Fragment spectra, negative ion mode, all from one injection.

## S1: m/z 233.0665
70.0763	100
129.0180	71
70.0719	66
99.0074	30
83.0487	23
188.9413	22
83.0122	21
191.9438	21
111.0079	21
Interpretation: Tentative composition C9H13O7-. This scan alone may not settle the call. The spectrum may be mixed. tR 2.1 min. Collision energy 21.5.

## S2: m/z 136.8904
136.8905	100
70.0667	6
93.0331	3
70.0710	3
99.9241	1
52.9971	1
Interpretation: Reads as inorganic or metal-containing ion. This scan alone may not settle the call. (p = 0.78). tR 2.2 min. Collision energy 21.5.

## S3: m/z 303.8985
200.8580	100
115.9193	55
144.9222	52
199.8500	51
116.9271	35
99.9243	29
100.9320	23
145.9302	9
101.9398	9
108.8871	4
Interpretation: Reads as inorganic or metal-containing ion. (p = 0.80). tR 2.1 min. Collision energy 21.5.

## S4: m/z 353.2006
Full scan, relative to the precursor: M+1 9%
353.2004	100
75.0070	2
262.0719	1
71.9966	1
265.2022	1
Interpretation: Tentative composition C16H33O6S-. This ion alone may not settle the call. tR 2.1 min. Collision energy 21.5.

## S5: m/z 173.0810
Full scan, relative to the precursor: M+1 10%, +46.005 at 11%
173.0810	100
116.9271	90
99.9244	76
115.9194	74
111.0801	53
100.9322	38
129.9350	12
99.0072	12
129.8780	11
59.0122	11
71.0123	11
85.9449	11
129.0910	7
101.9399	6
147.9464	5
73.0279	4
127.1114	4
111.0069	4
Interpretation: Reads as inorganic or metal-containing ion. (p = 0.80). tR 2.1 min. Collision energy 21.5.

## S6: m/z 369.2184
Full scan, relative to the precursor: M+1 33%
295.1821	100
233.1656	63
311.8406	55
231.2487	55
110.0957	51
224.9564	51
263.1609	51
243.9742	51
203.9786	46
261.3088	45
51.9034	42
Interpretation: Tentative composition C22H29N2O3-. This scan alone may not settle the call. Much of the strong signal is not assigned to this ion. tR 2.1 min. Collision energy 21.5.

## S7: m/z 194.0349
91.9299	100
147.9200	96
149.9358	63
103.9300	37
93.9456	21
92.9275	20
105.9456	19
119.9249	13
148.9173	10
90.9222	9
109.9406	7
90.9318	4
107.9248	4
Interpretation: Reads as inorganic or metal-containing ion. (p = 0.80) The spectrum may be mixed. tR 2.1 min. Collision energy 21.5.

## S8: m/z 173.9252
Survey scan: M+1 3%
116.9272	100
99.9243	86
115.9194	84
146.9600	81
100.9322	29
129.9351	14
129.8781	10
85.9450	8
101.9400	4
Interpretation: Reads as inorganic or metal-containing ion. (p = 0.80). tR 2.1 min. Collision energy 21.5.

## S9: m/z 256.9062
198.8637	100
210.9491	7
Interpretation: Reads as inorganic or metal-containing ion. This scan alone may not settle the call. (p = 0.78). tR 2.1 min. Collision energy 21.5.

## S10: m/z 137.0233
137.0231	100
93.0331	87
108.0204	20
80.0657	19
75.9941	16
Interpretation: Reads as inorganic or metal-containing ion. This scan alone may not settle the call. (p = 0.78) The spectrum may be mixed. tR 2.1 min. Collision energy 21.5.

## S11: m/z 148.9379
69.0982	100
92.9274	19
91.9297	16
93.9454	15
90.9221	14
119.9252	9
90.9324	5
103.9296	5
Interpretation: Reads as inorganic or metal-containing ion. (p = 0.80) The spectrum may be mixed. tR 2.1 min. Collision energy 21.5.

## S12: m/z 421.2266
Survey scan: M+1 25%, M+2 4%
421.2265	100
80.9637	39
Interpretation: C20H37O7S-; most likely C20H38O7S as [M-H]-. No structure assigned. tR 2.1 min. Collision energy 21.5.

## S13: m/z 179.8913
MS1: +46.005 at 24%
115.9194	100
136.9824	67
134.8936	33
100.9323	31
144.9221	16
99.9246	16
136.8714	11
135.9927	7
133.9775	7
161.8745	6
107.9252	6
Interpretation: Reads as inorganic or metal-containing ion. (p = 0.80). tR 2.1 min. Collision energy 21.5.

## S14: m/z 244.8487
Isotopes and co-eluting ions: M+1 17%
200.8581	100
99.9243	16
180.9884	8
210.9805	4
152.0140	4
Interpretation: Reads as inorganic or metal-containing ion. This scan alone may not settle the call. (p = 0.78). tR 2.1 min. Collision energy 21.5.

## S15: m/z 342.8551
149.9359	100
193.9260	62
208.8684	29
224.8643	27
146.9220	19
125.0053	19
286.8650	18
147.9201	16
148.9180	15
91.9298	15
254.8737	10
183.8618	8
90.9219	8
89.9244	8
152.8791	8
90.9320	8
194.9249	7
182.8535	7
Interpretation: Reads as inorganic or metal-containing ion. (p = 0.80). tR 2.2 min. Collision energy 21.5.

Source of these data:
Sample origin: Solanum lycopersicum
Instrument: Thermo Q Exactive Plus Orbitrap
Material: roots
Treatment: hypoxia (48 h waterlogging)
Strain: Moneymaker
Method: C30 reversed phase, negative mode
Extract: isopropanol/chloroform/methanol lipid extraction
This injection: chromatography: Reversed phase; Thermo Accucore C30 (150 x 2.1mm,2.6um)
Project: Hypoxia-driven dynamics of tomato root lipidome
